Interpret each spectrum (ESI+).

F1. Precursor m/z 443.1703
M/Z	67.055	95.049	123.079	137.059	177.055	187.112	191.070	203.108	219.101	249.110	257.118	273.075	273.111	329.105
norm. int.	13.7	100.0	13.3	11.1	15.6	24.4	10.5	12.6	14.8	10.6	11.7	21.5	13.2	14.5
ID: Tentative composition C24H27O8+. Confidence 0.78. It comes off at 243 s.
Fragment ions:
  67.055 = C5H7+
  95.049 = C6H7O+
  177.055 = C10H9O3+
  187.112 = C13H15O+
  191.070 = C11H11O3+
  219.101 = C13H15O3+
  257.118 = C16H17O3+ (loss of C8H10O5)
  273.075 = C15H13O5+ (loss of C9H14O3)
  273.111 = C16H17O4+ (loss of C8H10O4)

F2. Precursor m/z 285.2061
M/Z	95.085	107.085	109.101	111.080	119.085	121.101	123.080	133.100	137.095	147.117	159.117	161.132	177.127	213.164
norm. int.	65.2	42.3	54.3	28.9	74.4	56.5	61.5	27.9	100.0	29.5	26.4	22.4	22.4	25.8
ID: C16H29O4+; most likely C16H28O4 as [M+H]+. No structure assigned. Confidence 0.76. It comes off at 244 s.
Fragment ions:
  95.085 = C7H11+ (loss of C9H18O4)
  107.085 = C8H11+ (loss of C8H18O4)
  109.101 = C8H13+ (loss of C8H16O4)
  111.080 = C7H11O+ (loss of C9H18O3)
  119.085 = C9H11+ (loss of C7H18O4)
  121.101 = C9H13+ (loss of C7H16O4)
  133.100 = C10H13+ (loss of C6H16O4)
  137.095 = C9H13O+ (loss of C7H16O3)
  147.117 = C11H15+ (loss of C5H14O4)
  213.164 = C16H21+ (loss of H8O4)

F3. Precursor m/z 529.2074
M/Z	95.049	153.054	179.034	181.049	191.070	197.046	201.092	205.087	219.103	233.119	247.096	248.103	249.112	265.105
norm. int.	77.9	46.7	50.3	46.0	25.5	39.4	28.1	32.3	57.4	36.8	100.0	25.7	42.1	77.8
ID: Possibly a dimer of the ion at 265.105. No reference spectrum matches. Formula: undetermined. Fragments with one fitting formula: 95.049 C6H7O+. It comes off at 246 s.

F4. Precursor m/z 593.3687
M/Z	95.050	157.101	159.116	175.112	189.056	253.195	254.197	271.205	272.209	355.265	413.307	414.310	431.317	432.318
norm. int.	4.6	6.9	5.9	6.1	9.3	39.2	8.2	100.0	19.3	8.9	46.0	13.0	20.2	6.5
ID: Tentatively CC1C2C(CC3C4CC=C5CC(O)CCC5(C)C4CCC32C)OC12CCC(C)(COC1OC(CO)C(O)C(O)C1O)O2 or a related isomer (C33H52O9, [M+H]+). Likely class: Steroids and steroid derivatives. Confidence 0.50. It comes off at 250 s.
Fragment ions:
  95.050 = C6H7O+
  157.101 = C12H13+
  159.116 = C12H15+
  175.112 = C12H15O+
  253.195 = C19H25+
  271.205 = C19H27O+
  431.317 = C27H43O4+ (loss of C6H10O5)

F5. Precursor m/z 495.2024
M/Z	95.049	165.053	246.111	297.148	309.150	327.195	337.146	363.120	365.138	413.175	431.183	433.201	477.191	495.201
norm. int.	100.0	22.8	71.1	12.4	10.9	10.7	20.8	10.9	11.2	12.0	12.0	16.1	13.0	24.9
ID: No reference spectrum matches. Formula: undetermined. Neutral losses: H2O to 477.191, CH2O2 + H2O to 431.183. It comes off at 251 s.

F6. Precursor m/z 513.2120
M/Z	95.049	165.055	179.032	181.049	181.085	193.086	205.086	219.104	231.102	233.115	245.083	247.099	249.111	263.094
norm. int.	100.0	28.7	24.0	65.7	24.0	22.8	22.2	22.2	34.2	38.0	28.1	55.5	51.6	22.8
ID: Tentative composition C28H33O9+. Confidence 0.58. It comes off at 252 s.
Fragment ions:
  95.049 = C6H7O+
  179.032 = C9H7O4+
  181.049 = C9H9O4+
  181.085 = C10H13O3+
  193.086 = C11H13O3+
  205.086 = C12H13O3+
  249.111 = C14H17O4+
Structure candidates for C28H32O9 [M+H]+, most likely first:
  Bisvertinolone, CC=CC=CC(O)=C1C(=O)C(C)(O)C2(O)OC3(C)C(=O)C(C)=C(O)C(=C(O)C=CC=CC)C3C2(C)C1=O 0.20
  something else 0.80

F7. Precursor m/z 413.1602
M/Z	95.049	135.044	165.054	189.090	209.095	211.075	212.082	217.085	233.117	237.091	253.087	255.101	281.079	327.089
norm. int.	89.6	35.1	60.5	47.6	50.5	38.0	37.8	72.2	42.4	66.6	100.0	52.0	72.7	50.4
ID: Tentative composition C23H25O7+. Confidence 0.86. It comes off at 258 s.
Fragment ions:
  95.049 = C6H7O+
  135.044 = C8H7O2+
  165.054 = C9H9O3+
  189.090 = C12H13O2+
  209.095 = C15H13O+
  211.075 = C14H11O2+
  212.082 = C14H12O2+•
  217.085 = C13H13O3+ (loss of C10H12O4)
  233.117 = C14H17O3+ (loss of C9H8O4)
  237.091 = C16H13O2+ (loss of C7H12O5)
  253.087 = C16H13O3+ (loss of C7H12O4)
  255.101 = C16H15O3+ (loss of C7H10O4)
  281.079 = C17H13O4+ (loss of C6H12O3)

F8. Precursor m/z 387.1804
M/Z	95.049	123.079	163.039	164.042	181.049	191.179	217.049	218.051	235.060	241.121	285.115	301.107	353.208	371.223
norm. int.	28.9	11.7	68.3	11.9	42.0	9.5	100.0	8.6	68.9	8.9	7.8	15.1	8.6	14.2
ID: C22H27O6+; most likely C22H26O6 as [M+H]+. No structure assigned. Confidence 0.84. It comes off at 263 s.
Fragment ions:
  95.049 = C6H7O+
  163.039 = C9H7O3+
  181.049 = C9H9O4+
  191.179 = C14H23+ (loss of C8H4O6)
  217.049 = C12H9O4+ (loss of C10H18O2)
  235.060 = C12H11O5+ (loss of C10H16O)
  241.121 = C16H17O2+ (loss of C6H10O4)
  301.107 = C17H17O5+ (loss of C5H10O)
Structure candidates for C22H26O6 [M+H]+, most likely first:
  Cc1cc(O)c2c(c1)C=CCC1OC(C)(C)OC1C(=O)C=CCC(C)OC2=O 0.10
  Penibenzone B, COc1c(C(CC(C)C)OC)ccc(O)c1C(=O)c1c(O)cc(C)cc1C=O 0.10
  something else 0.80

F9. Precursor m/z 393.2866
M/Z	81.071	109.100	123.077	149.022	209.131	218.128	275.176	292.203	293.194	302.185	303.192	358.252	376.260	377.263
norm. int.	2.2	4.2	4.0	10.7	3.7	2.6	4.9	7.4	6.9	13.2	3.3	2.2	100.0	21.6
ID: [M+NH4]+ of C21H33N3O3; best candidate, uncertain: CC(C)(C)C(=O)Nc1cc(NC(=O)C(C)(C)C)cc(NC(=O)C(C)(C)C)c1. Likely class: Benzene and substituted derivatives. Confidence 0.63. It comes off at 267 s.
Fragment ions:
  109.100 = C8H13+
  149.022 = C8H5O3+
  376.260 = C21H34N3O3+ (loss of NH3)
Structure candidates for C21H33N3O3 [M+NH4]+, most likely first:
  CC(C)(C)C(=O)Nc1cc(NC(=O)C(C)(C)C)cc(NC(=O)C(C)(C)C)c1 0.63
  N-[3,5-bis(2-methylbutanoylamino)phenyl]-2-methylbutanamide, CCC(C)C(=O)Nc1cc(NC(=O)C(C)CC)cc(NC(=O)C(C)CC)c1 0.05
  something else 0.32

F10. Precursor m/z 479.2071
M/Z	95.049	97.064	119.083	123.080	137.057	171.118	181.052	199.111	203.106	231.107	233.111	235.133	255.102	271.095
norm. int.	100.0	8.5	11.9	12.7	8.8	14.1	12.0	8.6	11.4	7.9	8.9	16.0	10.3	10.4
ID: Tentative composition C28H31O7+. Confidence 0.88. It comes off at 272 s.
Fragment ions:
  95.049 = C6H7O+
  97.064 = C6H9O+
  199.111 = C14H15O+
  203.106 = C13H15O2+
  235.133 = C14H19O3+
  255.102 = C16H15O3+
  271.095 = C16H15O4+
Structure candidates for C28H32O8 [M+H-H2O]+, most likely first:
  bisorbibutenolide, CC=CC=CC(=O)C1C(C2(C)OC(=O)C(C)=C2O)C2C(=C(O)C=CC=CC)C(=O)C1(C)C(=O)C2(C)O 0.15
  something else 0.85

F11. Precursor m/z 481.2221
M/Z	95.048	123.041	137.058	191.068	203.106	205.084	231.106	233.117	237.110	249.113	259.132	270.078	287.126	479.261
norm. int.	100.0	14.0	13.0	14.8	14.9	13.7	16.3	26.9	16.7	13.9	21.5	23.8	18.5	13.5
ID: The ion is C28H33O7+. A better scan would help confirm this. Confidence 0.98. It comes off at 275 s.
Fragment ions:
  95.048 = C6H7O+
  203.106 = C13H15O2+
  233.117 = C14H17O3+
  237.110 = C13H17O4+
  259.132 = C16H19O3+
  287.126 = C17H19O4+ (loss of C11H14O3)

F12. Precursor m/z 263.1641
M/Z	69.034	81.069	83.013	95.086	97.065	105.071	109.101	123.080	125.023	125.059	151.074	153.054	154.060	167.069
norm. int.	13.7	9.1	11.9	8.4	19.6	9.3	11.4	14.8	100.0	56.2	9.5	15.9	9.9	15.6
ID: C16H23O3+; most likely C16H22O3 as [M+H]+. No structure assigned. Confidence 0.84. It comes off at 276 s.
Fragment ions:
  69.034 = C4H5O+ (loss of C12H18O2)
  81.069 = C6H9+ (loss of C10H14O3)
  83.013 = C4H3O2+ (loss of C12H20O)
  95.086 = C7H11+ (loss of C9H12O3)
  97.065 = C6H9O+ (loss of C10H14O2)
  105.071 = C8H9+ (loss of C8H14O3)
  109.101 = C8H13+ (loss of C8H10O3)
  125.023 = C6H5O3+ (loss of C10H18)
  125.059 = C7H9O2+ (loss of C9H14O)
  151.074 = C9H11O2+ (loss of C7H12O)
  153.054 = C8H9O3+ (loss of C8H14)
  167.069 = C9H11O3+ (loss of C7H12)
Structure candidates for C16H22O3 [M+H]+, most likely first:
  CC=C(C)CC(C)=CC(C)c1cc(=O)c(C)c(O)o1 (in silico) 0.10
  something else 0.90

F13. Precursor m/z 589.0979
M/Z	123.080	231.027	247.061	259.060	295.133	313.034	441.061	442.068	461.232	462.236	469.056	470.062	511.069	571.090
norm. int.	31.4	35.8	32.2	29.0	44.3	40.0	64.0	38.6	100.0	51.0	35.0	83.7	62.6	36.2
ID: The ion is C30H21O13+. It comes off at 278 s.

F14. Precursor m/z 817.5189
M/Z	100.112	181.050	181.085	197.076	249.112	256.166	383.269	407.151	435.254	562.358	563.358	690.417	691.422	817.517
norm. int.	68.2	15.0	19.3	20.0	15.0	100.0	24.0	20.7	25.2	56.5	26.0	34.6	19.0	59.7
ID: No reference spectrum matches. Formula: undetermined. Fragments with one fitting formula: 100.112 C6H14N+. It comes off at 284 s.

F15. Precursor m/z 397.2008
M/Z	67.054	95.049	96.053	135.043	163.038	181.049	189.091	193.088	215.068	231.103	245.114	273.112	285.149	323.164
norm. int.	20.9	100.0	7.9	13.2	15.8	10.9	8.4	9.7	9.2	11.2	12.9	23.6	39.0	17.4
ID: Tentative composition C24H29O5+. Confidence 0.79. It comes off at 288 s.
Fragment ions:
  67.054 = C5H7+
  95.049 = C6H7O+
  135.043 = C8H7O2+
  163.038 = C9H7O3+
  181.049 = C9H9O4+
  189.091 = C12H13O2+
  273.112 = C16H17O4+ (loss of C8H12O)
  285.149 = C18H21O3+ (loss of C6H8O2)
  323.164 = C21H23O3+ (loss of C3H6O2)
Structure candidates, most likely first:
  CC=CC=CC(=O)CC1=C(C)C(=O)C2(C)OC(=O)C1(C)C2CC(=O)C=CC=CC as [M+H]+ 0.12
  CC=CC=CC(O)=C1C(=O)C(C)=C(O)C2(C)OC3(O)C(C)C(C)=C(C)C(=O)C3(C)C12 as [M+H-H2O]+ (in silico) 0.03
  something else 0.85

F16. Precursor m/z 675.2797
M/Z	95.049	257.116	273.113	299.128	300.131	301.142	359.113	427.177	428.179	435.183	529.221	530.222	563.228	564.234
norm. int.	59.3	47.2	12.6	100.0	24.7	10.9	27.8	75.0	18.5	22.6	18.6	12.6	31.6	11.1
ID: C38H43O11+; most likely C38H42O11 as [M+H]+. No structure assigned. Confidence 0.74. It comes off at 293 s.
Fragment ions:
  95.049 = C6H7O+
  257.116 = C16H17O3+
  273.113 = C16H17O4+
  299.128 = C18H19O4+
  301.142 = C18H21O4+
  359.113 = C19H19O7+
  435.183 = C19H31O11+
  529.221 = C32H33O7+ (loss of C6H10O4)
  563.228 = C32H35O9+ (loss of C6H8O2)

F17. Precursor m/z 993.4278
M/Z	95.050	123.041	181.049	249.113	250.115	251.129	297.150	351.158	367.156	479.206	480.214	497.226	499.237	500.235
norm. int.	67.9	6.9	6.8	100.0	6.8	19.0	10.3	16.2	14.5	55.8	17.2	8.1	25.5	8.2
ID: The ion is C56H65O16+. This ion alone may not settle the call. Confidence 0.96. It comes off at 306 s.
Fragment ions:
  95.050 = C6H7O+
  181.049 = C9H9O4+
  251.129 = C14H19O4+
  351.158 = C22H23O4+
  479.206 = C28H31O7+
  480.214 = C28H32O7+•
  497.226 = C39H29+
  499.237 = C21H39O13+

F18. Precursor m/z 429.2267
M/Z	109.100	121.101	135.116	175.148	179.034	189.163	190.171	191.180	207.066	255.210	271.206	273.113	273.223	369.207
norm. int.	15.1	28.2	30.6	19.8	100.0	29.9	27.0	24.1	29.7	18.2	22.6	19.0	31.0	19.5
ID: Tentatively CC(=O)OC1CCC2(C)C(CCC(C)C23Cc2c(O)cc4c(c2O3)COC4=O)C1(C)C or a related isomer (C25H32O6, [M+H]+). Confidence 0.63. It comes off at 307 s.
Fragment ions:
  109.100 = C8H13+
  121.101 = C9H13+
  135.116 = C10H15+
  175.148 = C13H19+
  179.034 = C9H7O4+
  189.163 = C14H21+
  190.171 = C14H22+•
  191.180 = C14H23+
  207.066 = C11H11O4+
  255.210 = C19H27+ (loss of C6H6O6)
  271.206 = C19H27O+ (loss of C6H6O5)
  273.113 = C16H17O4+ (loss of C9H16O2)
  369.207 = C23H29O4+ (loss of C2H4O2)

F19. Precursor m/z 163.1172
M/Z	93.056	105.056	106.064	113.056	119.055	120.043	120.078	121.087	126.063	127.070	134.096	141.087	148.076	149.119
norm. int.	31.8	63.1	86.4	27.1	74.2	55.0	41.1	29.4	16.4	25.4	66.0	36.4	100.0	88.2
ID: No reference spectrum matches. Formula: undetermined. It comes off at 312 s.

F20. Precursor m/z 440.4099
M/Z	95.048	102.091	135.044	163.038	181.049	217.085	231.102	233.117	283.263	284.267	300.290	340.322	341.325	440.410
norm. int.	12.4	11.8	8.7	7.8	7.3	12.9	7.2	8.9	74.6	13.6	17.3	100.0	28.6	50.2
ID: Tentative composition C27H54NO3+. A better scan would help confirm this. Confidence 0.80. It comes off at 313 s.
Fragment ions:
  95.048 = C6H7O+
  283.263 = C18H35O2+ (loss of C9H19NO)
  300.290 = C18H38NO2+ (loss of C9H16O)
  340.322 = C21H42NO2+ (loss of C6H12O)
  440.410 = C27H54NO3+ precursor

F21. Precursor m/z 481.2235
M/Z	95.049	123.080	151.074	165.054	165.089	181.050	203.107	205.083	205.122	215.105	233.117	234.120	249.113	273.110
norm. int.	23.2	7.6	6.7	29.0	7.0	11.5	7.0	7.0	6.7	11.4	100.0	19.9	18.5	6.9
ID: Tentative composition C28H33O7+. This ion alone may not settle the call. Confidence 0.76. It comes off at 315 s.
Fragment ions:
  95.049 = C6H7O+
  165.054 = C9H9O3+
  181.050 = C9H9O4+
  203.107 = C13H15O2+
  205.122 = C13H17O2+
  215.105 = C14H15O2+
  233.117 = C14H17O3+
  273.110 = C16H17O4+

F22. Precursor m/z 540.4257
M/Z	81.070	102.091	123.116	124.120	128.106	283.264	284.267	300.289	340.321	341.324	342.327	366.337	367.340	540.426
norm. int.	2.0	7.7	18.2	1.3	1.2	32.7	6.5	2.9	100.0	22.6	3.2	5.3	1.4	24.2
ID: C31H58NO6+; most likely C31H57NO6 as [M+H]+. No structure assigned. Confidence 0.81. It comes off at 318 s.
Fragment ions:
  102.091 = C5H12NO+
  123.116 = C9H15+
  283.264 = C18H35O2+
  340.321 = C21H42NO2+
  366.337 = C23H44NO2+ (loss of C8H14O4)
  540.426 = C31H58NO6+ precursor
Structure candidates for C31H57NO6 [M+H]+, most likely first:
  CCCCCCCCCCCCCCCC(=O)OCCN1C(C)(C)CC(OC(=O)CCC(=O)O)CC1(C)C (in silico) 0.23
  something else 0.77

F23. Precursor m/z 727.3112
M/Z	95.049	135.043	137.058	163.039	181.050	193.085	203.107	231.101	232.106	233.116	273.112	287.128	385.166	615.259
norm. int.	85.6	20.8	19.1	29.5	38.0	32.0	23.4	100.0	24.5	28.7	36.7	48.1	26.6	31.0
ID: Tentative composition C42H47O11+. This ion alone may not settle the call. Confidence 0.87. It comes off at 322 s.
Fragment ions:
  95.049 = C6H7O+
  163.039 = C9H7O3+
  181.050 = C9H9O4+
  193.085 = C11H13O3+
  203.107 = C13H15O2+
  231.101 = C14H15O3+
  233.116 = C14H17O3+
  273.112 = C16H17O4+
  287.128 = C17H19O4+
  385.166 = C22H25O6+
  615.259 = C36H39O9+ (loss of C6H8O2)

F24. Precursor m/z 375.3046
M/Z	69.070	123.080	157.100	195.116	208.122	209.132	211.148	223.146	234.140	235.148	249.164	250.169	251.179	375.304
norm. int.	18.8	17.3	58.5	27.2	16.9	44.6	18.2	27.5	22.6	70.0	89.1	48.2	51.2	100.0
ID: Tentative composition C28H39+. This ion alone may not settle the call. Confidence 0.69. It comes off at 326 s.
Fragment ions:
  69.070 = C5H9+
  157.100 = C12H13+
  195.116 = C15H15+ (loss of C13H24)
  209.132 = C16H17+ (loss of C12H22)
  211.148 = C16H19+ (loss of C12H20)
  223.146 = C17H19+ (loss of C11H20)
  234.140 = C18H18+•
  235.148 = C18H19+ (loss of C10H20)
  249.164 = C19H21+ (loss of C9H18)
  251.179 = C19H23+ (loss of C9H16)
  375.304 = C28H39+ precursor

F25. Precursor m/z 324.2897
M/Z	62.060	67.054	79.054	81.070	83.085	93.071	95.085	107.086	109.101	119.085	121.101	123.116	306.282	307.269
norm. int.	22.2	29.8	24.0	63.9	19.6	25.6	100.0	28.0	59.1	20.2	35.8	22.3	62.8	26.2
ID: C20H38NO2+; most likely C20H37NO2 as [M+H]+. No structure assigned. Confidence 0.98. It comes off at 329 s.
Fragment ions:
  62.060 = C2H8NO+
  67.054 = C5H7+
  79.054 = C6H7+
  81.070 = C6H9+
  83.085 = C6H11+
  95.085 = C7H11+
  107.086 = C8H11+
  109.101 = C8H13+
  119.085 = C9H11+
  121.101 = C9H13+
  123.116 = C9H15+

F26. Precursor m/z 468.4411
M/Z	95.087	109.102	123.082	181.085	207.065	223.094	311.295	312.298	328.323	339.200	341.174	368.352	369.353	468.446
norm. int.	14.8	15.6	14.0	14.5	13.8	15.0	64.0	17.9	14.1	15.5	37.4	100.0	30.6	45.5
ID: Tentative composition C29H58NO3+. It comes off at 336 s.

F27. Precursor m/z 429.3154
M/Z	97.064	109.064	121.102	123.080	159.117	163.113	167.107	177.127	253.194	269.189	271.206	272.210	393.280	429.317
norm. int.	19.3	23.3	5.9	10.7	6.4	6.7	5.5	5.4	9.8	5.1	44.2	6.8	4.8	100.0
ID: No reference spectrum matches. Formula candidates: C31H41O+, score 0.74. Assuming C31H41O+: peaks explained: 271.206 C19H27O+, 269.189 C19H25O+, 253.194 C19H25+, 177.127 C12H17O+, 159.117 C12H15+, 121.102 C9H13+, 109.064 C7H9O+, 97.064 C6H9O+. It comes off at 337 s.

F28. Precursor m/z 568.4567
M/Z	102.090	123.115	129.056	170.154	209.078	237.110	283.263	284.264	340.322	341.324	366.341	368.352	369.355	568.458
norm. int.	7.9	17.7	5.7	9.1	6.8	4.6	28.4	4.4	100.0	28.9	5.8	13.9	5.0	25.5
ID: C33H62NO6+; most likely C33H61NO6 as [M+H]+. No structure assigned. A better scan would help confirm this. Confidence 0.78. It comes off at 342 s.
Fragment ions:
  170.154 = C10H20NO+
  283.263 = C18H35O2+
  340.322 = C21H42NO2+
  368.352 = C23H46NO2+
  568.458 = C33H62NO6+ precursor
Structure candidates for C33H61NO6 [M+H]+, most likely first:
  CCCCCCCCCCCCCCCCCC(=O)OCCN1C(C)(C)CC(OC(=O)CCC(=O)O)CC1(C)C (in silico) 0.15
  something else 0.85

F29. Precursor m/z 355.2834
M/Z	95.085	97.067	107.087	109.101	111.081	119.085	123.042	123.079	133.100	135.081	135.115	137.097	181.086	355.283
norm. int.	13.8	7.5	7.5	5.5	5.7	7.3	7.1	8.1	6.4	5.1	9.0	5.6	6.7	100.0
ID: Tentative composition C21H39O4+. It comes off at 347 s.

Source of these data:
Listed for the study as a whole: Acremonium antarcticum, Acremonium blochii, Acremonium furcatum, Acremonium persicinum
MS platform: impact HD
Preparation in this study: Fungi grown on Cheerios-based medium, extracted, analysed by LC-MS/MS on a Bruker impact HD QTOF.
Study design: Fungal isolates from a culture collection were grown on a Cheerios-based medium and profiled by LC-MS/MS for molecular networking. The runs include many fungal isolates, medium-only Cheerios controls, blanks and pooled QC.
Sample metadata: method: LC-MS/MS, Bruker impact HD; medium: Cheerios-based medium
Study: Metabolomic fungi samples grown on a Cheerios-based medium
